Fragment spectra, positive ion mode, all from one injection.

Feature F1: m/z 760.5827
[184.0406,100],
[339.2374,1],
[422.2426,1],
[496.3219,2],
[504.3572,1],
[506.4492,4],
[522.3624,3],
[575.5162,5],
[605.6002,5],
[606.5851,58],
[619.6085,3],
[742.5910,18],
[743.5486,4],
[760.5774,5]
Ion formula probably C42H83NO8P+. This scan alone may not settle the call. Observed at 1799 s.

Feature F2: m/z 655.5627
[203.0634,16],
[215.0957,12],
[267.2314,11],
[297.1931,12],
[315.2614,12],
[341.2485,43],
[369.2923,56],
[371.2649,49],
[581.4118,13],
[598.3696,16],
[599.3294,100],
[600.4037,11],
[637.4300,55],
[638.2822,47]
Composition C43H75O4+; not identified further. This scan alone may not settle the call. Much of the strong signal is not assigned to this ion. Observed at 1822 s.

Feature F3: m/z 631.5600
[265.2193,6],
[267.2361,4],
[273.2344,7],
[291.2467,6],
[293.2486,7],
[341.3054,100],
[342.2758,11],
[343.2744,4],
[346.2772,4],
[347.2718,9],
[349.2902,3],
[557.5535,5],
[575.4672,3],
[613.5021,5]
Composition C41H75O4+; not identified further. This scan alone may not settle the call. Observed at 1827 s.

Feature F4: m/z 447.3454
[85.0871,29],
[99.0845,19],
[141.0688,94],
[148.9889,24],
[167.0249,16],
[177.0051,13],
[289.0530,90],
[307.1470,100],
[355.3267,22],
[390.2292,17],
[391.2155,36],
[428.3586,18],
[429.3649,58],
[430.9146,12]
Ion formula probably C28H47O4+. This scan alone may not settle the call. Much of the strong signal is not assigned to this ion. Observed at 1878 s.

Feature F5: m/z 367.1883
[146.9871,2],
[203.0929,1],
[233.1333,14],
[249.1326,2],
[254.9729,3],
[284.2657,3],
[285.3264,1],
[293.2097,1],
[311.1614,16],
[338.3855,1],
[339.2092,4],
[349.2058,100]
Composition C23H27O4+; not identified further. This scan alone may not settle the call. Much of the strong signal is not assigned to this ion. Observed at 1874 s.

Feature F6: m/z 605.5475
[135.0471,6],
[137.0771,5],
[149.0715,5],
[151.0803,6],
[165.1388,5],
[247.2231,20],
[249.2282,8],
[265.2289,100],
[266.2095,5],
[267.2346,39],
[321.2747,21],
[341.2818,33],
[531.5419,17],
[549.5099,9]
Composition C39H73O4+; not identified further. This scan alone may not settle the call. Observed at 1810 s.

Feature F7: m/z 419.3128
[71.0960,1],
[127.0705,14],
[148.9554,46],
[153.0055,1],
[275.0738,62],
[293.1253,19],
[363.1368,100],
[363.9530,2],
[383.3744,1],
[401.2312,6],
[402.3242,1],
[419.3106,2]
Ion formula probably C26H43O4+. This scan alone may not settle the call. Much of the strong signal is not assigned to this ion. Observed at 1838 s.

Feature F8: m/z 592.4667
[104.1067,100] C5H14NO+,
[124.9994,4],
[184.0726,18] C5H15NO4P+,
[298.3093,5] C19H40NO+,
[321.2047,1],
[592.4694,28] C32H67NO6P+ (precursor)
Ion C32H67NO6P+, likely [M+H]+ of C32H66NO6P; structure open. Class: Glycerophospholipids. Observed at 1830 s.

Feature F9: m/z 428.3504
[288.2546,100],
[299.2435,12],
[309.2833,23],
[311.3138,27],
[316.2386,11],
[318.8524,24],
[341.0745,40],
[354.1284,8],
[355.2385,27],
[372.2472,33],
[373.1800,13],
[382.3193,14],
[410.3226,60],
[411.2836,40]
Ion formula probably C28H46NO2+. This scan alone may not settle the call. Much of the strong signal is not assigned to this ion. Observed at 1800 s.

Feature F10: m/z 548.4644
[210.1846,3] C13H24NO+,
[211.1876,1],
[219.1735,14] C15H23O+,
[227.2116,1],
[228.2142,1],
[270.1388,1],
[270.1757,1],
[270.1985,1],
[270.2780,46] C17H36NO+,
[288.2884,1],
[305.2101,3] C19H29O3+,
[492.4011,1],
[548.4651,100] C34H62NO4+ (precursor)
Ion formula probably C34H62NO4+. This scan alone may not settle the call. Observed at 1823 s.

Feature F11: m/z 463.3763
[177.0595,4],
[337.3411,2],
[385.3723,1],
[399.3827,5],
[403.3871,3],
[407.2912,15],
[409.3533,1],
[417.3902,7],
[427.3833,12],
[435.4880,2],
[445.3671,100] C29H49O3+ (H2O lost),
[445.9959,5]
Ion C29H51O4+, likely [M+H]+ of C29H50O4; structure open. This scan alone may not settle the call. Observed at 1877 s.
Structure candidates for C29H50O4 [M+H]+, most likely first: CC1=C(C)C(=O)C2(CCC(C)(O)CCCC(C)CCCC(C)CCCC(C)C)OC2(C)C1=O: 0.11; Alpha-Tocospiro A, CC(=O)C1(O)C(C)=C(C)C(=O)C12CCC(C)(CCCC(C)CCCC(C)CCCC(C)C)O2: 0.10; CC1=C(CCC(C)(O)CCCC(C)CCCC(C)CCCC(C)C)C(=O)C2(C)OC2(C)C1=O: 0.10; CC(=O)C12OC(C)(CCCC(C)CCCC(C)CCCC(C)C)CCC1(O)C(=O)C(C)=C2C: 0.05; CC1=C2CCC(C)(CCCC(C)CCCC(C)CCCC(C)C)OC23OC3(C)C(C)(O)C1=O: 0.03; not listed: 0.61

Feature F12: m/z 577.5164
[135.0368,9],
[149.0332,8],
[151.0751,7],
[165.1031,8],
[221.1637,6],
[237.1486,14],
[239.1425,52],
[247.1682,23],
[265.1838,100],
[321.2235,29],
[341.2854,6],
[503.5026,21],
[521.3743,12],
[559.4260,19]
Composition C37H69O4+; not identified further. This scan alone may not settle the call. Observed at 1811 s.

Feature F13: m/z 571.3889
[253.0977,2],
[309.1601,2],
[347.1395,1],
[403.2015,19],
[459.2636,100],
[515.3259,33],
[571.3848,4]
Mass differences fit C4H8 to 515.3259. Ranked ion formulas (unconfirmed): C35H56O4P+ (100% of fragment height). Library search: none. Observed at 1854 s.

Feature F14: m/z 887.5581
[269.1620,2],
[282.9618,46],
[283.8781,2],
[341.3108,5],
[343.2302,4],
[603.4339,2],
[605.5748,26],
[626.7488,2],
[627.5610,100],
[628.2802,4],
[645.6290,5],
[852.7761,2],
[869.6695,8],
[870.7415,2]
Ion C47H84O13P+, likely [M+H]+ of C47H83O13P; structure open. This scan alone may not settle the call. Observed at 1863 s.

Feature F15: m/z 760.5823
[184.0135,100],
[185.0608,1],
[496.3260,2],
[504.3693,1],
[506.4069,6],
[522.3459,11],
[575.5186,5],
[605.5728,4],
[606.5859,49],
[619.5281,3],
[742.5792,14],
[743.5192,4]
Composition C42H83NO8P+; not identified further. This scan alone may not settle the call. Observed at 1873 s.

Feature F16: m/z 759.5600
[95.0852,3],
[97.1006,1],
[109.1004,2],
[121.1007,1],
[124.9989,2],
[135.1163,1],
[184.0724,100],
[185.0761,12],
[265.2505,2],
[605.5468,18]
Ranked ion formulas (unconfirmed): C41H80N2O8P+ (100% of fragment height). If right, neutral C41H79N2O8P, [M+H]+. Under C41H80N2O8P+: fragments: 605.5468 C39H73O4+, 184.0724 C5H15NO4P+. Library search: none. Observed at 1814 s.

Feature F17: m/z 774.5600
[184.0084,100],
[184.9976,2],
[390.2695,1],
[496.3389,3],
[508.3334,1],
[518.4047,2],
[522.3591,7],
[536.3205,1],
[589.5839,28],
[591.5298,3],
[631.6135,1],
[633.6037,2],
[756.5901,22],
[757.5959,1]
Ion formula probably C42H81NO9P+. Observed at 1772 s.

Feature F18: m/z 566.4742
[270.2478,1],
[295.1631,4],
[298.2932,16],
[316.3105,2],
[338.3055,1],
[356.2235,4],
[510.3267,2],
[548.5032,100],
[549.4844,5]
Ion formula probably C34H64NO5+. This scan alone may not settle the call. Observed at 1783 s.

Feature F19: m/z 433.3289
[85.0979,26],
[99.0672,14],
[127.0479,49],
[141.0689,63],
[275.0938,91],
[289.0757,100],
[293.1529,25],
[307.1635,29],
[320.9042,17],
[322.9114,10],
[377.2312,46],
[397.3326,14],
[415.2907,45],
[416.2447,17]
Ion formula probably C27H45O4+. Much of the strong signal is not assigned to this ion. Observed at 1813 s.

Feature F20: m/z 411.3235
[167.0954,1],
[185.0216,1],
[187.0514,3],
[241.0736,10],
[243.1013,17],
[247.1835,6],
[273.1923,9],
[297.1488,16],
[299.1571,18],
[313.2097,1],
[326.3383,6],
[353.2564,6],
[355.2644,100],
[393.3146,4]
Composition C28H43O2+; not identified further. This scan alone may not settle the call. Observed at 1787 s.

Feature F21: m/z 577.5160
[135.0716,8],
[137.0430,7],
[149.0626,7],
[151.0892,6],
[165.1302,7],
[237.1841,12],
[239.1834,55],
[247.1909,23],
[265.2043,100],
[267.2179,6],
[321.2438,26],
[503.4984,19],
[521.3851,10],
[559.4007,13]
Composition C37H69O4+; not identified further. This scan alone may not settle the call. Observed at 1873 s.

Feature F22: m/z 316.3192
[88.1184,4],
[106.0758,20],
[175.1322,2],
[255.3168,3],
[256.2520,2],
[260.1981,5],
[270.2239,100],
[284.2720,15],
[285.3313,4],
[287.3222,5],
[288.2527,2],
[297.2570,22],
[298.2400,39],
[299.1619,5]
Ion formula probably C19H42NO2+. This scan alone may not settle the call. Observed at 1828 s.

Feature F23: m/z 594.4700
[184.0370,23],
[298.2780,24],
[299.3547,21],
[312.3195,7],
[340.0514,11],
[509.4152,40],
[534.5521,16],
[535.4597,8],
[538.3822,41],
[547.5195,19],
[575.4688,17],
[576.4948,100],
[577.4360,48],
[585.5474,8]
Ion formula probably C35H64NO6+. Observed at 1848 s.

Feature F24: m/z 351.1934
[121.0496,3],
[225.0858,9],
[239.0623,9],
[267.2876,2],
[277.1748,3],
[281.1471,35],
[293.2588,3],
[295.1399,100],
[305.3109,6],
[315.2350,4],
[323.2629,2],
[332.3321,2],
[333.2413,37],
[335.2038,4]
Composition C23H27O3+; not identified further. This scan alone may not settle the call. Much of the strong signal is not assigned to this ion. Observed at 1791 s.

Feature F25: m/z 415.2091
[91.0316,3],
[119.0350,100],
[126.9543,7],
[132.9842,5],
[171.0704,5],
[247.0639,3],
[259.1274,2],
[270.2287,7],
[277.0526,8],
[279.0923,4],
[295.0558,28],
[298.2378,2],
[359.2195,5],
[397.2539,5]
Ion formula probably C24H31O6+. This scan alone may not settle the call. Observed at 1872 s.

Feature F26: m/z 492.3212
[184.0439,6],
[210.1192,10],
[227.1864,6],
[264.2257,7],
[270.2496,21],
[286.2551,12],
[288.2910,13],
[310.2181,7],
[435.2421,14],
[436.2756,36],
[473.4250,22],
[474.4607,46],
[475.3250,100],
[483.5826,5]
Ion formula probably C28H47NO4P+. Another ion of the same compound would help confirm this. Observed at 1851 s.

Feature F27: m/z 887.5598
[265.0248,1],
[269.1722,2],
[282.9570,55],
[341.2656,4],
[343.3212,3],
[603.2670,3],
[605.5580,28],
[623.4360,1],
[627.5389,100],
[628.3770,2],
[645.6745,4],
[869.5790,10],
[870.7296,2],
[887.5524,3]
Ion formula probably C47H84O13P+. This scan alone may not settle the call. Observed at 1796 s.

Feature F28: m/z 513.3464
[270.2780,3],
[345.1599,3],
[401.2220,34] C24H34O3P+,
[457.2845,100] C28H42O3P+ (C4H8 lost),
[513.3468,82] C32H50O3P+ (precursor)
Ion formula probably C32H50O3P+. Observed at 1825 s.
Structure candidates for C32H49O3P [M+H]+, most likely first: CC(C)COp1oc2c(C(C)(C)C)cc(C(C)(C)C)cc2c2cc(C(C)(C)C)cc(C(C)(C)C)c2o1: 0.12; CCCCOp1oc2c(C(C)(C)C)cc(C(C)(C)C)cc2c2cc(C(C)(C)C)cc(C(C)(C)C)c2o1 (in silico): 0.08; CC(C)COp1oc2c(CC(C)C)cc(CC(C)C)cc2c2cc(CC(C)C)cc(CC(C)C)c2o1: 0.04; not listed: 0.76

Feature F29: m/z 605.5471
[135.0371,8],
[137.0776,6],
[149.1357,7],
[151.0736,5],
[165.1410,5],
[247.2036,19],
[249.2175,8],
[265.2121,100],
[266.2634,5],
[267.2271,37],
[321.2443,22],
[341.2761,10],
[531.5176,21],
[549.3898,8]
Composition C39H73O4+; not identified further. This scan alone may not settle the call. Observed at 1872 s.

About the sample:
Source: Homo sapiens
Mass spectrometer: LTQ Orbitrap Velos
Preparation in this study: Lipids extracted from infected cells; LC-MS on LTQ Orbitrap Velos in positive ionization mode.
Treatment: icSARS-CoV infection
Dose: MOI 5
Material: cells
Method: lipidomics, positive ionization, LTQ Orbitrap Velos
Time: 72 h post-infection
Strain: 2B4
Study: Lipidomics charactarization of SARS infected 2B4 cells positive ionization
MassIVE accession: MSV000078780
